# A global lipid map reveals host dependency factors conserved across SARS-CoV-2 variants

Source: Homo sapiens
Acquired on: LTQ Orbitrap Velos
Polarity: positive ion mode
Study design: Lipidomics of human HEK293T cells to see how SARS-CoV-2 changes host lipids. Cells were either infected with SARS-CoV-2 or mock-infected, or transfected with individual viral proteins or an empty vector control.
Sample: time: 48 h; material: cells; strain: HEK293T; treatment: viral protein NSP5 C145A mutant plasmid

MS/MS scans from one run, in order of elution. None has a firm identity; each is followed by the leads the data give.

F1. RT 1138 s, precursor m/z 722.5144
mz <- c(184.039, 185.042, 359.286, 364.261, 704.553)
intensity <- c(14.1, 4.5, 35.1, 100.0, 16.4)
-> Tentative composition C41H73NO7P+.

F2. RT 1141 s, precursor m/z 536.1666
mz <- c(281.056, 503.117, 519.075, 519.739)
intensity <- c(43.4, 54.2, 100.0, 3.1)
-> Likely siloxane background ion. This scan alone may not settle the call.

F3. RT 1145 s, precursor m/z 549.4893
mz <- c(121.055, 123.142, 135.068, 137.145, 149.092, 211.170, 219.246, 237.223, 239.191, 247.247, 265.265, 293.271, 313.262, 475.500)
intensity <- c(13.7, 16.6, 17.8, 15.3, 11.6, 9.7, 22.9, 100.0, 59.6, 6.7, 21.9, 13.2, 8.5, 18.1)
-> Tentative composition C35H65O4+. Much of the strong signal is not assigned to this ion.

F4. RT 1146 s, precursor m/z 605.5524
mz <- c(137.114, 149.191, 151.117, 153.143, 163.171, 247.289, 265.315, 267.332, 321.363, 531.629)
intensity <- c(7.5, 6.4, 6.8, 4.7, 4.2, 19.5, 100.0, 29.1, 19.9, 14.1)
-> Ion formula C39H73O4+; adduct and structure open. This scan alone may not settle the call. Much of the strong signal is not assigned to this ion.

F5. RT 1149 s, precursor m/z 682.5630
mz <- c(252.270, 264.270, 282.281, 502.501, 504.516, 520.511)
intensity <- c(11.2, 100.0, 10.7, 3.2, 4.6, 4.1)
label <- c("C17H34N+", "C18H34N+", "C18H36NO+", NA, "C34H66NO+ loss of C6H10O6", "C34H66NO2+ loss of C6H10O5")
-> Likely the lipid HexCer 34:1;O2 (C40H77NO8, [M+H-H2O]+).

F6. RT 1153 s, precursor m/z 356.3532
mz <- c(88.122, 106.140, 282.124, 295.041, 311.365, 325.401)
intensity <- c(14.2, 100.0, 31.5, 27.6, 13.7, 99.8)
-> Ion formula C22H46NO2+; adduct and structure open. Much of the strong signal is not assigned to this ion.

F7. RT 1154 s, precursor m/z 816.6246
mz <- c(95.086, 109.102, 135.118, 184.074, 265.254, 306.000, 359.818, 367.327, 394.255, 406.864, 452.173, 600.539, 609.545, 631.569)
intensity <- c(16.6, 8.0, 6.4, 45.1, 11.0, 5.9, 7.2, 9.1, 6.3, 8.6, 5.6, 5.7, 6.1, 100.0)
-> By mass alone: 135.118 C10H15+, 109.102 C8H13+, 95.086 C7H11+.

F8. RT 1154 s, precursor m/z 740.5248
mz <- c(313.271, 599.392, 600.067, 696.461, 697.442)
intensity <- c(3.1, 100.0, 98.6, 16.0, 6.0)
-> Ion formula C41H75NO8P+; adduct and structure open. This scan alone may not settle the call.

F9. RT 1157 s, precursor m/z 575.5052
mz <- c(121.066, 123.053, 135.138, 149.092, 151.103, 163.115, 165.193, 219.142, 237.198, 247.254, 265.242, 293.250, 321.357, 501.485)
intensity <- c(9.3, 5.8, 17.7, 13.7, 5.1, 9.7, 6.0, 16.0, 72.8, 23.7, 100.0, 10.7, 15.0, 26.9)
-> Tentative composition C37H67O4+. This scan alone may not settle the call. Much of the strong signal is not assigned to this ion.

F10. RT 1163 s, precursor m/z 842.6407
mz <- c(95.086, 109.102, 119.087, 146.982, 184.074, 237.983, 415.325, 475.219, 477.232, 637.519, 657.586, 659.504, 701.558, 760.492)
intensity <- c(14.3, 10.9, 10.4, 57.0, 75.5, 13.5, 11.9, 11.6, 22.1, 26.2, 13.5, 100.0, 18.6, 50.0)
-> By mass alone: 109.102 C8H13+, 95.086 C7H11+.

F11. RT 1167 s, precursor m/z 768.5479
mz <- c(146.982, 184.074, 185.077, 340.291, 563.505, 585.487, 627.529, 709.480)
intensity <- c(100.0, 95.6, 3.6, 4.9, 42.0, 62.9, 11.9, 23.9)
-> Tentative composition C43H77NO8P+. What was isolated is the M+2 isotope of that ion.

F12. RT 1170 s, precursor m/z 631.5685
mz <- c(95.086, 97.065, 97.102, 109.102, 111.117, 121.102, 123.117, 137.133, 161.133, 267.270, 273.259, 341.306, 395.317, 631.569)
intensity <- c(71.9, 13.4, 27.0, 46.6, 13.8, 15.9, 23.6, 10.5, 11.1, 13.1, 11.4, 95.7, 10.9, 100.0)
label <- c("C7H11+", "C6H9O+", "C7H13+", "C8H13+", "C8H15+", "C9H13+", "C9H15+", "C10H17+", "C12H17+", "C18H35O+", "C20H33+", "C21H41O3+", "C24H43O4+", "C41H75O4+ (precursor)")
-> Ion C41H75O4+, likely [M+H-H2O]+ of C41H76O5; structure open. Class: Glycerolipids.

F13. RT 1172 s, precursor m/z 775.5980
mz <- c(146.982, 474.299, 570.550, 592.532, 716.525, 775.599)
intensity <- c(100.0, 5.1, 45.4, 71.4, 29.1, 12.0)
label <- c(NA, "C24H45NO6P+", "C38H70N2O+•", "C37H70NO4+ loss of C5H14NO4P", "C39H75NO8P+ loss of C3H9N", "C42H84N2O8P+ (precursor)")
-> Tentative composition C42H84N2O8P+. This scan alone may not settle the call.

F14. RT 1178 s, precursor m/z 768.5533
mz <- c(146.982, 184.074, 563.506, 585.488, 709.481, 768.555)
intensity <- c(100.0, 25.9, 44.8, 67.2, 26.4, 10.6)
label <- c("C2H5NaO4P+", NA, "C36H67O4+", "C36H66NaO4+ loss of C5H14NO4P", "C38H71NaO8P+ loss of C3H9N", "C41H80NNaO8P+ (precursor)")
-> Ion C41H80NNaO8P+, likely [M+Na]+ of C41H80NO8P; structure open.

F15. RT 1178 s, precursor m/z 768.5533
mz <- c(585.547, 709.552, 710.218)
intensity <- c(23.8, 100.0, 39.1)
label <- c("C36H73O5+ loss of C5H7NNaO3P", "C40H79NaO6P+ loss of CHNO2", NA)
-> Tentative composition C41H80NNaO8P+. This scan alone may not settle the call.

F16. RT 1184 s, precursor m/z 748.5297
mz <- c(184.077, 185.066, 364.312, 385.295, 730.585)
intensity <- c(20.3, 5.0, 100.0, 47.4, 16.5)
label <- c("C12H10NO+", NA, NA, NA, NA)
-> Tentative composition C43H75NO7P+.

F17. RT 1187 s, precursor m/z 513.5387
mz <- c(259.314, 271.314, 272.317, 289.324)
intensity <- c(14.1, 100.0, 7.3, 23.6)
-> Likely inorganic or metal-containing ion. This scan alone may not settle the call.

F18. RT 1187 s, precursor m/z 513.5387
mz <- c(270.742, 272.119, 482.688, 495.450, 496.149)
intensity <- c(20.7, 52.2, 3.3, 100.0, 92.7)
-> Likely inorganic or metal-containing ion. This scan alone may not settle the call.

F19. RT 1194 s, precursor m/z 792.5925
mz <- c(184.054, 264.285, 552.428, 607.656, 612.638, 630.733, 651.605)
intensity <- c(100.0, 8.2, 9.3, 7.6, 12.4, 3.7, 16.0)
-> Tentative composition C46H83NO7P+. This scan alone may not settle the call. Much of the strong signal is not assigned to this ion.

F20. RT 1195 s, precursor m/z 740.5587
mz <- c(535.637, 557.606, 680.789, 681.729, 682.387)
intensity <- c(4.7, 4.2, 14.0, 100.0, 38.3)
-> Tentative composition C40H80NNaO7P+. This scan alone may not settle the call. Much of the strong signal is not assigned to this ion.

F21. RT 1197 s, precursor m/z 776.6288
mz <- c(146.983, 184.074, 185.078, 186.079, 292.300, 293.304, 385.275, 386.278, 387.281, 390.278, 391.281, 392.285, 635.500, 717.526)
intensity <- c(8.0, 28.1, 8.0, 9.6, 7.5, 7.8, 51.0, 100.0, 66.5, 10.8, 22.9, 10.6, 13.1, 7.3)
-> Unassigned.

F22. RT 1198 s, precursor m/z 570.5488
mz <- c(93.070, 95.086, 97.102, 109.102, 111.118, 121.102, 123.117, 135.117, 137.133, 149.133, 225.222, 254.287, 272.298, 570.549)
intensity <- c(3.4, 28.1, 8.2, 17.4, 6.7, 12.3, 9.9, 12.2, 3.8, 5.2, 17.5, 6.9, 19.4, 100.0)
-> By mass alone: 149.133 C11H17+, 137.133 C10H17+, 135.117 C10H15+, 123.117 C9H15+, 121.102 C9H13+, 111.118 C8H15+, 109.102 C8H13+, 97.102 C7H13+, 95.086 C7H11+, 93.070 C7H9+.

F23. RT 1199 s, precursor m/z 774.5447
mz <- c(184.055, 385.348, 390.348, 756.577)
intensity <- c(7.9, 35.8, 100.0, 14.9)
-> Ion formula C45H77NO7P+; adduct and structure open. This scan alone may not settle the call.

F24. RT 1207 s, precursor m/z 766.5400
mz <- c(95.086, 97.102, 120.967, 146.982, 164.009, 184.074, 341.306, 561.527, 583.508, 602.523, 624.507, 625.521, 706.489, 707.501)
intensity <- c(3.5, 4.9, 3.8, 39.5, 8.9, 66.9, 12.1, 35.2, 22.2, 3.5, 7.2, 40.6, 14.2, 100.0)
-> Ion formula C43H77NO8P+; adduct and structure open.

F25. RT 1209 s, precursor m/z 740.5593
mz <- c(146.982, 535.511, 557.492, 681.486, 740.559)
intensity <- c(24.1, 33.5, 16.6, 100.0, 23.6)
label <- c("C2H5NaO4P+", "C35H67O3+", "C35H66NaO3+ loss of C5H14NO4P", "C37H71NaO7P+ loss of C3H9N", "C40H80NNaO7P+ (precursor)")
-> Tentatively the lipid PC O-32:1 (C40H80NO7P, [M+Na]+).

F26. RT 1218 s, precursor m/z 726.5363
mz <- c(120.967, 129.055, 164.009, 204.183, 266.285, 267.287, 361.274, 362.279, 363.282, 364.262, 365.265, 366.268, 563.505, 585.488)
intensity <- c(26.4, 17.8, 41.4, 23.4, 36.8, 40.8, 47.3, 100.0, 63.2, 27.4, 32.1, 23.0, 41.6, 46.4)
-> Ion formula C41H75NO7P+; adduct and structure open. What was isolated is the M+2 isotope of that ion.

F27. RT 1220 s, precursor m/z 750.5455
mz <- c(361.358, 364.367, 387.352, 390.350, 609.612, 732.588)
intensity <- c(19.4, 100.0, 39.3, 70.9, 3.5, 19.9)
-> Tentative composition C43H77NO7P+. This scan alone may not settle the call.

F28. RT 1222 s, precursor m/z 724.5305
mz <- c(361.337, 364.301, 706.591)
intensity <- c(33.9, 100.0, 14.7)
label <- c(NA, "C26H38N+", NA)
-> Tentatively the lipid PE 36:3 (C41H76NO8P, [M+H-H2O]+).

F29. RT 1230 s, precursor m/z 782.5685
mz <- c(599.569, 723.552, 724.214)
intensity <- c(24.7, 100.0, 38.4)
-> Tentative composition C42H82NNaO8P+. This scan alone may not settle the call.
